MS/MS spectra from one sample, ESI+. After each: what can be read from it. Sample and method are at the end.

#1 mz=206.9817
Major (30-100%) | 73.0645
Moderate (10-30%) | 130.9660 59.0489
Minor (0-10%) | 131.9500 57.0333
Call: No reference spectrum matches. No confident formula. RT = 893 s

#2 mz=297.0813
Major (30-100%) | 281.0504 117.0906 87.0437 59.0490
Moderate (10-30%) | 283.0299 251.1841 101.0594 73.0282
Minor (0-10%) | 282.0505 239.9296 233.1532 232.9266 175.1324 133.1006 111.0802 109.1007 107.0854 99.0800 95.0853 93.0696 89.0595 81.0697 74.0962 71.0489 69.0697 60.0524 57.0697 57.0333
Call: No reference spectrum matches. No confident formula. Low-mass fragments fit 101.0594 C5H9O2+, 95.0853 C7H11+, 93.0696 C7H9+, 89.0595 C4H9O2+, 87.0437 C4H7O2+, 74.0962 C4H12N+, 73.0282 C3H5O2+, 69.0697 C5H9+, 59.0490 C3H7O+, 57.0697 C4H9+, 57.0333 C3H5O+. RT = 893 s

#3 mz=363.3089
Major (30-100%) | 133.0854 89.0593 57.0696 [C4H9+]
Moderate (10-30%) | 195.1223 [C8H19O5+] 151.0960 [C6H15O4+] 85.1009 [C6H13+] 74.0962 71.0853 [C5H11+] 59.0490 [C3H7O+]
Minor (0-10%) | 318.7914 107.0701 [C4H11O3+] 99.1165 [C7H15+] 70.0649
Call: [M+H]+ of C20H42O5; a weak lead is 2-[2-[2-[2-(5-methylundecoxy)ethoxy]ethoxy]ethoxy]ethanol, CCCCCCC(C)CCCCOCCOCCOCCOCCO or something close to it. Likely class: Organooxygen compounds. RT = 893 s.
Chance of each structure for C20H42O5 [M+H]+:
  3,6,9,12-Tetraoxatetracosan-1-ol, CCCCCCCCCCCCOCCOCCOCCOCCO: 0.30
  2-[2-[2-[2-(3-methylundecoxy)ethoxy]ethoxy]ethoxy]ethanol, CCCCCCCCC(C)CCOCCOCCOCCOCCO: 0.07
  2-[2-[2-[2-(5-methylundecoxy)ethoxy]ethoxy]ethoxy]ethanol, CCCCCCC(C)CCCCOCCOCCOCCOCCO: 0.06
  2-[2-[2-[2-(4-methylundecoxy)ethoxy]ethoxy]ethoxy]ethanol, CCCCCCCC(C)CCCOCCOCCOCCOCCO: 0.03
  not listed: 0.54

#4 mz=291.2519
Major (30-100%) | 107.0699 [C4H11O3+] 89.0594 85.1009 [C6H13+] 71.0853 [C5H11+] 57.0697 [C4H9+]
Moderate (10-30%) | 151.0962 [C6H15O4+] 133.0855 101.0593 [C5H9O2+]
Minor (0-10%) | 263.1163 87.0438 [C4H7O2+] 73.0283 [C3H5O2+] 59.0490 [C3H7O+]
Call: [M+H]+ of C16H34O4; a weak lead is 2-[2-(2-decoxyethoxy)ethoxy]ethanol, CCCCCCCCCCOCCOCCOCCO or something close to it. Likely class: Organooxygen compounds. RT = 894 s.
Chance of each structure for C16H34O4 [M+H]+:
  2-[2-(2-decoxyethoxy)ethoxy]ethanol, CCCCCCCCCCOCCOCCOCCO: 0.55
  2-[2-(2-decan-2-yloxyethoxy)ethoxy]ethanol, CCCCCCCCC(C)OCCOCCOCCO: 0.04
  not listed: 0.41

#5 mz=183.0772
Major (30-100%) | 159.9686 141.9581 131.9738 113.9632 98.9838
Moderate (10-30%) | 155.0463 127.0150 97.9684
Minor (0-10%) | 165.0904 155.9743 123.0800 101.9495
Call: Ion formula probably C6H16O4P+. Some main peaks are unassigned, so the spectrum may be mixed. RT = 894 s

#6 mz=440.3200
Major (30-100%) | 117.0907 [C6H13O2+] 99.0801 [C6H11O+] 59.0490 [C3H7O+]
Moderate (10-30%) | 175.1324 [C9H19O3+] 157.1218 [C9H17O2+] 143.1062 [C8H15O2+] 115.0750 [C6H11O2+] 89.0595 [C4H9O2+] 87.0438 [C4H7O2+] 85.0646 [C5H9O+] 81.0696 [C6H9+] 70.0649 69.0699 [C5H9+] 57.0334 [C3H5O+]
Minor (0-10%) | 345.1837 233.1740 [C12H25O4+] 215.1634 [C12H23O3+] 155.1063 [C9H15O2+] 133.0856 [C6H13O3+] 127.1110 [C8H15O+] 101.0595 [C5H9O2+] 95.0852 [C7H11+] 86.0961 73.0281 [C3H5O2+] 72.0804
Call: Ion formula probably C21H46NO8+. This spectrum alone may not be enough to confirm it. RT = 894 s.
Chance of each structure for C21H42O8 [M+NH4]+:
  CCCCCCCCCOCCOCCOCCOCCOCCOCC(=O)O: 0.23
  not listed: 0.77

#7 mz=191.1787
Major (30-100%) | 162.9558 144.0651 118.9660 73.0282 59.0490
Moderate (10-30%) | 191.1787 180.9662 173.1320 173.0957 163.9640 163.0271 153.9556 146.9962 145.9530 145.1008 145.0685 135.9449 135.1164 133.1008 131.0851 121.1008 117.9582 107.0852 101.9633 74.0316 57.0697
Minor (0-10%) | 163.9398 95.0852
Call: Ion formula probably C14H23+. This spectrum alone may not be enough to confirm it. Some main peaks are unassigned, so the spectrum may be mixed. RT = 894 s

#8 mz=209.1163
Major (30-100%) | 74.0679 73.0645 [C4H9O+] 59.0490 [C3H7O+]
Moderate (10-30%) | 209.1166 [C12H17O3+ (precursor)] 191.1424 191.1063 [C12H15O2+ loss of H2O] 151.1113 [C10H15O+ loss of C2H2O2] 133.1008 [C10H13+ loss of C2H4O3] 89.0593
Minor (0-10%) | 173.1318 163.1114 [C11H15O+ loss of CH2O2] 162.9557 149.0956 [C10H13O+ loss of C2H4O2] 145.1008 [C11H13+ loss of CH2O2 + H2O] 135.1162 [C10H15+ loss of C2H2O3] 125.0959 [C8H13O+ loss of C4H4O2] 123.1165 [C9H15+ loss of C3H2O3] 123.0801 [C8H11O+ loss of C4H6O2] 121.1009 [C9H13+ loss of C3H4O3] 109.1008 [C8H13+] 107.0852 [C8H11+] 99.0437 [C5H7O2+] 95.0852 [C7H11+] 93.0695 [C7H9+] 71.0489 [C4H7O+] 60.0523 57.0697 [C4H9+] 57.0333 [C3H5O+]
Call: Likely formula C12H16O3 ([M+H]+, ion C12H17O3+). RT = 894 s

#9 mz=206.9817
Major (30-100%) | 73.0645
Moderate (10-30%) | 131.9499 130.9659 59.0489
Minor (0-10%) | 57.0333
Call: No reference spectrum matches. No confident formula. Neutral losses: C2H5NO2 to 131.9499. RT = 894 s

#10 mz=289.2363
Major (30-100%) | 107.0698 [C4H11O3+] 89.0594 71.0853 [C5H11+] 57.0697 [C4H9+]
Moderate (10-30%) | 263.1161 151.0959 [C6H15O4+] 133.0855 85.1009 [C6H13+]
Minor (0-10%) | 228.2034 101.0593 [C5H9O2+] 73.0282 [C3H5O2+] 59.0490 [C3H7O+]
Call: Likely formula C16H32O4 ([M+H]+, ion C16H33O4+). Likely class: Organooxygen compounds. RT = 894 s.
Chance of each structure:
  CCCCCCCCOCCOCCOCCOCCO as [M+H-H2O]+: 0.17
  CCCCCCCCC=COCCOCCOCCO as [M+H]+ (in silico): 0.12
  not listed: 0.71

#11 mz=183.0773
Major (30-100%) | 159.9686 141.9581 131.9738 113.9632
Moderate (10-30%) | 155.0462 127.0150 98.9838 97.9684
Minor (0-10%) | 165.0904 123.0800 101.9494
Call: Ion formula probably C6H16O4P+. Some main peaks are unassigned, so the spectrum may be mixed. RT = 894 s

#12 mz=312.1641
Major (30-100%) | 239.1481 [C10H23O6+ loss of C2H3NO2] 133.0854 [C6H13O3+] 89.0594 [C4H9O2+] 73.0281 [C3H5O2+]
Moderate (10-30%) | 248.8997 91.0538 [C7H7+]
Minor (0-10%) | 230.8890 191.1422 177.1116 [C8H17O4+] 149.0227 [C8H5O3+] 101.0593 [C5H9O2+] 98.9839 69.0696 [C5H9+] 59.0490 [C3H7O+]
Call: Likely formula C12H22O8 ([M+NH4]+, ion C12H26NO8+). RT = 895 s.
Chance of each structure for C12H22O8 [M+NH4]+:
  O=COCCOCCOCCOCCOCCOC=O (in silico): 0.14
  O=C(O)CCOCCOCCOCCOCCC(=O)O: 0.07
  not listed: 0.79

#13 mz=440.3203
Major (30-100%) | 157.1217 [C9H17O2+] 117.0905 [C6H13O2+] 99.0800 [C6H11O+] 59.0489 [C3H7O+]
Moderate (10-30%) | 155.1063 [C9H15O2+] 143.1060 [C8H15O2+] 115.0750 [C6H11O2+] 87.0437 [C4H7O2+] 86.0961 85.0645 [C5H9O+] 81.0696 [C6H9+] 69.0696 [C5H9+] 57.0333 [C3H5O+]
Minor (0-10%) | 425.3076 382.2647 345.1827 233.1739 [C12H25O4+] 215.1633 [C12H23O3+] 175.1312 133.0854 [C6H13O3+] 107.0854 [C8H11+] 101.0591 [C5H9O2+] 89.0594 [C4H9O2+] 83.0853 [C6H11+] 73.0546 73.0281 [C3H5O2+] 70.0649 55.0540 [C4H7+]
Call: Ion formula probably C21H46NO8+. This spectrum alone may not be enough to confirm it. RT = 895 s

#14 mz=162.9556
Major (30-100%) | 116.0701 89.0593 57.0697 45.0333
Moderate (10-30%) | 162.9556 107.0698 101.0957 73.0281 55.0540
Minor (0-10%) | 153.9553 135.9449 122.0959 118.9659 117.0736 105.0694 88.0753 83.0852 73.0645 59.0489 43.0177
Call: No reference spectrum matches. No confident formula. RT = 895 s

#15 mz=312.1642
Major (30-100%) | 239.1482 [C10H23O6+ loss of C2H3NO2] 133.0855 [C6H13O3+] 89.0594 [C4H9O2+] 73.0281 [C3H5O2+]
Moderate (10-30%) | 248.8999
Minor (0-10%) | 240.1515 230.8895 177.1118 [C8H17O4+] 151.0961 [C6H15O4+] 98.9837 91.0538 [C7H7+] 59.0489 [C3H7O+]
Call: Likely formula C12H22O8 ([M+NH4]+, ion C12H26NO8+). RT = 895 s.
Chance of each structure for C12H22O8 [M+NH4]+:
  O=COCCOCCOCCOCCOCCOC=O (in silico): 0.14
  O=C(O)CCOCCOCCOCCOCCC(=O)O: 0.07
  not listed: 0.79

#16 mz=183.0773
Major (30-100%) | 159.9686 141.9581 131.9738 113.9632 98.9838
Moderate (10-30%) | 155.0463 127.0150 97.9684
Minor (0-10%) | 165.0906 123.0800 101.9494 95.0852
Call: Ion formula probably C6H16O4P+. Some main peaks are unassigned, so the spectrum may be mixed. RT = 895 s

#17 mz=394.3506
Major (30-100%) | 227.1997 195.1221 [C8H19O5+] 89.0593 87.0437 [C4H7O2+]
Moderate (10-30%) | 349.2942 [C19H41O5+ loss of C2H7N] 199.1686 [C12H23O2+] 133.0853 101.0592 [C5H9O2+] 85.1009 [C6H13+] 74.0961 71.0853 [C5H11+] 59.0490 [C3H7O+] 57.0697 [C4H9+]
Minor (0-10%) | 372.1226 344.9565 260.0106 212.9567 177.1122 136.8192 120.0805 117.0908 [C6H13O2+] 72.0805 70.0649 64.0214
Call: Ion formula probably C21H48NO5+. RT = 895 s

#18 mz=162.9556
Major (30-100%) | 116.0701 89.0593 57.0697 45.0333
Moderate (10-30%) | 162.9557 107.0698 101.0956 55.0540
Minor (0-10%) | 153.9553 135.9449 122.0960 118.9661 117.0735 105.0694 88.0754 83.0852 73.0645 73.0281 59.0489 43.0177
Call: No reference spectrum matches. No confident formula. RT = 896 s

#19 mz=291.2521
Major (30-100%) | 107.0698 [C4H11O3+] 89.0593 71.0853 [C5H11+] 57.0697 [C4H9+]
Moderate (10-30%) | 151.0960 [C6H15O4+] 133.0855 85.1008 [C6H13+]
Minor (0-10%) | 263.1157 101.0593 [C5H9O2+] 87.0438 [C4H7O2+] 73.0282 [C3H5O2+] 59.0489 [C3H7O+]
Call: [M+H]+ of C16H34O4; a weak lead is 2-[2-(2-decoxyethoxy)ethoxy]ethanol, CCCCCCCCCCOCCOCCOCCO or something close to it. Likely class: Organooxygen compounds. RT = 896 s.
Chance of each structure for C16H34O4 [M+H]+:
  2-[2-(2-decoxyethoxy)ethoxy]ethanol, CCCCCCCCCCOCCOCCOCCO: 0.55
  2-[2-(2-decan-2-yloxyethoxy)ethoxy]ethanol, CCCCCCCCC(C)OCCOCCOCCO: 0.04
  not listed: 0.41

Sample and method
Organism or sample type: Archangium primigenium
Instrument: Orbitrap Fusion
Sample: method: Orbitrap Fusion
Study: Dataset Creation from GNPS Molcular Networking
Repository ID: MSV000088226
